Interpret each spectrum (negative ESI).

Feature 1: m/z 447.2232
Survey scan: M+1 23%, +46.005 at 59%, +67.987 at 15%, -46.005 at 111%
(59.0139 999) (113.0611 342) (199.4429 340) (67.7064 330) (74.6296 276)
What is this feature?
Ion formula C21H35O10-; adduct and structure open. Eluted at 11.2 min. CE 30.
Fragment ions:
59.0139 = C2H3O2-
113.0611 = C6H9O2-

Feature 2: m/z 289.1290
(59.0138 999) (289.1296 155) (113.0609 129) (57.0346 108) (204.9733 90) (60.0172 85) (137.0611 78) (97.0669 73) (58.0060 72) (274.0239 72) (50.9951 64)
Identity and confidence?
Tentative composition C13H21O7-. The spectrum may be mixed. Eluted at 11.2 min. CE 30.
Fragment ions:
57.0346 = C3H5O-
59.0138 = C2H3O2-
113.0609 = C6H9O2- (C7H12O5 lost)
137.0611 = C8H9O2- (C5H12O5 lost)
289.1296 = precursor

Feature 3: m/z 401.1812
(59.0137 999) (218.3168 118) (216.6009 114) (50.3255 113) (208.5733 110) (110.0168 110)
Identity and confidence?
Tentative composition C19H29O9-. This scan alone may not settle the call. The spectrum may be mixed. Eluted at 11.2 min. CE 30.
Fragment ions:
59.0137 = C2H3O2-

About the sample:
Organism or sample type: Caenorhabditis elegans
Instrument: Thermo Orbitrap ID-X Tribrid
Study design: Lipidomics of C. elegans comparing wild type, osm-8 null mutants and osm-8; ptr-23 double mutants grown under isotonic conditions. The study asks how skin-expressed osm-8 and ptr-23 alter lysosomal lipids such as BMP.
Genotype: wild type
Medium: NGM plates with OP50, 51 mM NaCl
Method: negative mode lipidomics, C18
Material: whole worms (day 1 adults)
Time: day 1 adult
Title: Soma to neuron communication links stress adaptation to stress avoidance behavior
